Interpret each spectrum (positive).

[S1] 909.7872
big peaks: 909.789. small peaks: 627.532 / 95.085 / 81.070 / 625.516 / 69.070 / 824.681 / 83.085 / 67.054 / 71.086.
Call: Ion formula probably C57H106NaO6+.
Peak formulas, by exact mass: 67.054: C5H7+; 69.070: C5H9+; 71.086: C5H11+; 81.070: C6H9+; 83.085: C6H11+; 95.085: C7H11+; 625.516: C39H70NaO4+; 627.532: C39H72NaO4+; 909.789: C57H106NaO6+ (precursor)

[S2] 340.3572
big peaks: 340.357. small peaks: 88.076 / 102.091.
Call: C22H46NO+; most likely C22H45NO as [M+H]+. No structure assigned.
Peak formulas, by exact mass: 88.076: C4H10NO+; 102.091: C5H12NO+; 340.357: C22H46NO+ (precursor)
Chance of each structure for C22H45NO [M+H]+: Docosanamide, CCCCCCCCCCCCCCCCCCCCCC(N)=O, p=36%; 4-octadecylmorpholine, CCCCCCCCCCCCCCCCCCN1CCOCC1, p=7%; not listed, p=57%

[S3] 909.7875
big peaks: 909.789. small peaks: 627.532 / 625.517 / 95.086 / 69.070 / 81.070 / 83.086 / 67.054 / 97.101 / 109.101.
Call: Ion formula probably C57H106NaO6+.
Peak formulas, by exact mass: 67.054: C5H7+; 69.070: C5H9+; 81.070: C6H9+; 83.086: C6H11+; 95.086: C7H11+; 97.101: C7H13+; 109.101: C8H13+; 625.517: C39H70NaO4+; 627.532: C39H72NaO4+; 909.789: C57H106NaO6+ (precursor)

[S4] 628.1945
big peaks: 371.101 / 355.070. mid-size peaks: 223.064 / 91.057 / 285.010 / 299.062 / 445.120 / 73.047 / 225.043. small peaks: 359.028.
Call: Likely siloxane background ion.

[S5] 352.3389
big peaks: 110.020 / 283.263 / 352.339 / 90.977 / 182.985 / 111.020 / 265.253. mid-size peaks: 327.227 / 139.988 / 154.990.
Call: No confident formula. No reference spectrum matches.

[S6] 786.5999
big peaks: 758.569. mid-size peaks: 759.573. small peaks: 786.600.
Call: The ion is C44H85NO8P+. Class: Glycerophospholipids. A better scan would help confirm this.
Peak formulas, by exact mass: 758.569: C42H81NO8P+ loss of C2H4; 786.600: C44H85NO8P+ (precursor)

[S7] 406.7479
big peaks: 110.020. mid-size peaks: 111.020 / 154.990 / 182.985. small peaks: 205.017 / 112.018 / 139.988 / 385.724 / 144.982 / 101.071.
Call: By mass alone: 101.071 C4H9N2O+. No confident formula. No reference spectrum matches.

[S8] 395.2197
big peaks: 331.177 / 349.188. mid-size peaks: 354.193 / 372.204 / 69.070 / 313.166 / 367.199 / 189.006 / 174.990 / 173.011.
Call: By mass alone: 69.070 C5H9+. No confident formula. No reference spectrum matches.

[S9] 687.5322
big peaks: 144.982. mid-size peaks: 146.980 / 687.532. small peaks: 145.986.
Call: Likely inorganic or metal-containing ion.

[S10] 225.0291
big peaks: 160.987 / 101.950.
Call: Likely inorganic or metal-containing ion. A better scan would help confirm this.

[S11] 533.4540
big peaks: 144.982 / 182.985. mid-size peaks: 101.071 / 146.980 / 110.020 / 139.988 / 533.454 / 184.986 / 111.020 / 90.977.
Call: By mass alone: 101.071 C4H9N2O+. No confident formula. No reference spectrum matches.

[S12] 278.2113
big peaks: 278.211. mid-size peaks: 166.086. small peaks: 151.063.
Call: Best structure, with high confidence: 2-Ethylhexyl 4-(dimethylamino)benzoate, CCCCC(CC)COC(=O)c1ccc(N(C)C)cc1 (C17H27NO2, [M+H]+). Class: Benzene and substituted derivatives.
Peak formulas, by exact mass: 151.063: C8H9NO2+•; 166.086: C9H12NO2+ (piece *OC(=O)c1ccc(N(C)C)cc1); 278.211: C17H28NO2+ (precursor)
Chance of each structure for C17H27NO2 [M+H]+: 2-Ethylhexyl 4-(dimethylamino)benzoate, CCCCC(CC)COC(=O)c1ccc(N(C)C)cc1, p=93%; not listed, p=7%

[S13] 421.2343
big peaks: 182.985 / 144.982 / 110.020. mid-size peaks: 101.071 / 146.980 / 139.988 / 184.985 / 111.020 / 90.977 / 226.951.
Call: By mass alone: 101.071 C4H9N2O+. No confident formula. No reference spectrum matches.

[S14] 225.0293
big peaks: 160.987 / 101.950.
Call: Likely inorganic or metal-containing ion. A better scan would help confirm this.

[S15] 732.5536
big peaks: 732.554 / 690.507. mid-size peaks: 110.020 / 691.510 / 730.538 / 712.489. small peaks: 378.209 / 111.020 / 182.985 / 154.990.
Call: Ion formula probably C40H79NO8P+. Class: Glycerophospholipids.
Peak formulas, by exact mass: 111.020: C2H8O3P+; 154.990: C6H4O3P+; 690.507: C37H73NO8P+ loss of C3H6; 732.554: C40H79NO8P+ (precursor)

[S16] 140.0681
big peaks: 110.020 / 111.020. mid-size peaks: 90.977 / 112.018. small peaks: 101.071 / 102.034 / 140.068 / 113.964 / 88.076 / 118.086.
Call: By mass alone: 88.076 C4H10NO+. No confident formula. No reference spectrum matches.

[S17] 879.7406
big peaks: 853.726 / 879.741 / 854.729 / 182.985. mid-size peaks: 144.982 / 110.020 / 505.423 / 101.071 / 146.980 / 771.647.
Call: The ion is C55H100NaO6+. A better scan would help confirm this.

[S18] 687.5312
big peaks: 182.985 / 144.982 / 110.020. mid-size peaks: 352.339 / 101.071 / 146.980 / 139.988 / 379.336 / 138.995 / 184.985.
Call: By mass alone: 101.071 C4H9N2O+. No confident formula. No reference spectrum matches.

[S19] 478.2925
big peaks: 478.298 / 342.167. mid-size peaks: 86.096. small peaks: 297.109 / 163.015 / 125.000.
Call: Formula candidates: C23H45NO7P+ (100% of fragment height); C28H41NNaO4+ (100% of fragment height). If right, neutral C23H44NO7P, [M+H]+. If C23H45NO7P+: fragments: 342.167 C13H29NO7P+, 297.109 C11H22O7P+, 163.015 C5H8O4P+, 125.000 C2H6O4P+, 86.096 C5H12N+. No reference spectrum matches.

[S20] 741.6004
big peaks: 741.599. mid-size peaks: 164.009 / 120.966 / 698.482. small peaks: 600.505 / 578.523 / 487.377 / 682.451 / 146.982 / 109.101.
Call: Ion formula probably C45H82NaO6+.

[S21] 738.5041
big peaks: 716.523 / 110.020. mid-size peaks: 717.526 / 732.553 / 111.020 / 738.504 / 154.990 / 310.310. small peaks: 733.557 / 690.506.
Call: Ion formula probably C39H74NNaO8P+. Much of the strong signal is not assigned to this ion.

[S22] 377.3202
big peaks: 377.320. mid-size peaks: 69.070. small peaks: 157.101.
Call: The ion is C28H41+. A better scan would help confirm this.
Peak formulas, by exact mass: 69.070: C5H9+; 157.101: C12H13+; 377.320: C28H41+ (precursor)

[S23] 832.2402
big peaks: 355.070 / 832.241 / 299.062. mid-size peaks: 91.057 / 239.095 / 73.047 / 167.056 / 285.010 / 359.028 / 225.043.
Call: Likely siloxane background ion.

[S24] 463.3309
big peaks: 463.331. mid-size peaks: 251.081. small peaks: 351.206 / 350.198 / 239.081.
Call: Tentatively 1,4-bis(octylamino)anthracene-9,10-dione, CCCCCCCCNc1ccc(NCCCCCCCC)c2c1C(=O)c1ccccc1C2=O or a related isomer (C30H42N2O2, [M+H]+). Class: Anthracenes.
Peak formulas, by exact mass: 239.081: C14H11N2O2+; 251.081: C15H11N2O2+; 350.198: C22H26N2O2+•; 351.206: C22H27N2O2+; 463.331: C30H43N2O2+ (precursor)
Chance of each structure for C30H42N2O2 [M+H]+: 1,4-bis(octylamino)anthracene-9,10-dione, CCCCCCCCNc1ccc(NCCCCCCCC)c2c1C(=O)c1ccccc1C2=O, p=26%; 1,4-bis(2-ethylhexylamino)anthracene-9,10-dione, CCCCC(CC)CNc1ccc(NCC(CC)CCCC)c2c1C(=O)c1ccccc1C2=O, p=26%; not listed, p=48%

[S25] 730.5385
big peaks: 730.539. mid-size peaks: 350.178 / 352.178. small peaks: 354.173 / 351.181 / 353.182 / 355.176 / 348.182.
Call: The ion is C40H77NO8P+. A better scan would help confirm this.

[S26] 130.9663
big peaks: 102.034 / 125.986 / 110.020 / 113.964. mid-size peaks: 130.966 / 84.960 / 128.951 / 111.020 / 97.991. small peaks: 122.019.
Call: Likely inorganic or metal-containing ion. A better scan would help confirm this.

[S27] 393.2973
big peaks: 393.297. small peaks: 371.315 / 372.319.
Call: The ion is C22H42NaO4+. Another ion of the same compound would help confirm this.

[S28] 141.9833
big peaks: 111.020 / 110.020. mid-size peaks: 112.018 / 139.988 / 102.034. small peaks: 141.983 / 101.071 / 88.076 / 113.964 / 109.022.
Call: Likely inorganic or metal-containing ion. A better scan would help confirm this.
